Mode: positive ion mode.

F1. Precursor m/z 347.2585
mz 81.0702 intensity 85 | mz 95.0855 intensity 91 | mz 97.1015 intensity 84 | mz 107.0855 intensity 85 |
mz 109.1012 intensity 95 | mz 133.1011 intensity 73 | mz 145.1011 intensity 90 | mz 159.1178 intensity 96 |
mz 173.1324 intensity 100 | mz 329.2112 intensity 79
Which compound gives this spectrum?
Small ions: 173.1324 C13H17+, 109.1012 C8H13+, 107.0855 C8H11+, 97.1015 C7H13+, 95.0855 C7H11+, 81.0702 C6H9+. Formula: undetermined. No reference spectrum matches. Elutes at 592 s.

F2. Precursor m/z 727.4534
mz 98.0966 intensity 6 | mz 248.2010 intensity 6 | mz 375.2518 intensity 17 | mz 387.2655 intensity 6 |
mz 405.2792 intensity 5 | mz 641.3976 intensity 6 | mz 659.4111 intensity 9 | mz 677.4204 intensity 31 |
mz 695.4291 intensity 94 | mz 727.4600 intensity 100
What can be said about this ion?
Small ions: 98.0966 C6H12N+. Formula: undetermined. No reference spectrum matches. Elutes at 593 s.

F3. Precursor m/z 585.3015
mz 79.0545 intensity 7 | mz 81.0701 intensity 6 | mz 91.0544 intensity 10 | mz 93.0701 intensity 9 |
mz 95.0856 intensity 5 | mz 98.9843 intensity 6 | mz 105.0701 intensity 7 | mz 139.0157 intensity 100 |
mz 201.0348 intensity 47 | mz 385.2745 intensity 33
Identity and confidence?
Small ions: 105.0701 C8H9+, 95.0856 C7H11+, 93.0701 C7H9+, 91.0544 C7H7+, 81.0701 C6H9+, 79.0545 C6H7+. Formula: undetermined. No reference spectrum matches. Elutes at 596 s.

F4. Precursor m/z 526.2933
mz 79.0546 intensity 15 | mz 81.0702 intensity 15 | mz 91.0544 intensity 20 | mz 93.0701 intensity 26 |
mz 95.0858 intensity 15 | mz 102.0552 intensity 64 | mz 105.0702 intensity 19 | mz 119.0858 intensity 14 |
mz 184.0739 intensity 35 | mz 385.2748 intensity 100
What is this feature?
Small ions: 119.0858 C9H11+, 105.0702 C8H9+, 102.0552 C4H8NO2+, 95.0858 C7H11+, 93.0701 C7H9+, 91.0544 C7H7+, 81.0702 C6H9+, 79.0546 C6H7+. Possible markers: 91.0544 (benzyl or tropylium). Formula: undetermined. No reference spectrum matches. Elutes at 596 s.

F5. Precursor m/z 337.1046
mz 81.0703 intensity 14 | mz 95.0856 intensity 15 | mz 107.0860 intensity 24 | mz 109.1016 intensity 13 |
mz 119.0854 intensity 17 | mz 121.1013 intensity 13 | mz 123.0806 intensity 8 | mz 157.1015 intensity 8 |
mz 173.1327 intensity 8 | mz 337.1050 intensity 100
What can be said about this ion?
Small ions: 123.0806 C8H11O+, 121.1013 C9H13+, 119.0854 C9H11+, 109.1016 C8H13+, 107.0860 C8H11+, 95.0856 C7H11+, 81.0703 C6H9+. Formula: undetermined. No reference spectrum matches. Elutes at 597 s.

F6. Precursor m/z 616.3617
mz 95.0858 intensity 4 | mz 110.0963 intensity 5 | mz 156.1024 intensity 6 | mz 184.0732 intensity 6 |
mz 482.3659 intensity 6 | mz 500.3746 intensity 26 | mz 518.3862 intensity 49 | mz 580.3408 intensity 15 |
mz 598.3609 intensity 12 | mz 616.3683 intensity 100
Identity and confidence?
Small ions: 156.1024 C8H14NO2+, 110.0963 C7H12N+, 95.0858 C7H11+. Formula: undetermined. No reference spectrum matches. Elutes at 600 s.

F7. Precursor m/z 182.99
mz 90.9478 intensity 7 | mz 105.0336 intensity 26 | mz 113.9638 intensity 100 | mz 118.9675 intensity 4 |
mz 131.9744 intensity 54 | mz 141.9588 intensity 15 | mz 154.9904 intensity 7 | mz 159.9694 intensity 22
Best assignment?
Likely inorganic or metal-containing ion. (p = 0.80). Elutes at 600 s.

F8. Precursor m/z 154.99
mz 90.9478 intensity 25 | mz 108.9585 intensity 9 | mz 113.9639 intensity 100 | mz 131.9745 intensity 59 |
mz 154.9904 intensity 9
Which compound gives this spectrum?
Reads as iron adduct ion (FeC4H7N2O+). (p = 0.92). Elutes at 601 s.

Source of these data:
Source given for the study: environmental samples
Mass spectrometer: Q Exactive
Preparation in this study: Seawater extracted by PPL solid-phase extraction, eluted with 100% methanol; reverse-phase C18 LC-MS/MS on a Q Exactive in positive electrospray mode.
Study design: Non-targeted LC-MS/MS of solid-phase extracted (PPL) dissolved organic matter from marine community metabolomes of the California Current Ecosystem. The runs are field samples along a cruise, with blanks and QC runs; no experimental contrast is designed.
Sample metadata: method: C18 reverse phase, positive ESI, Q Exactive; latitude and longitude as deposited: 34.85 N, 121.49 W; extract: PPL solid-phase extraction, methanol elution; material: seawater dissolved organic matter
Title: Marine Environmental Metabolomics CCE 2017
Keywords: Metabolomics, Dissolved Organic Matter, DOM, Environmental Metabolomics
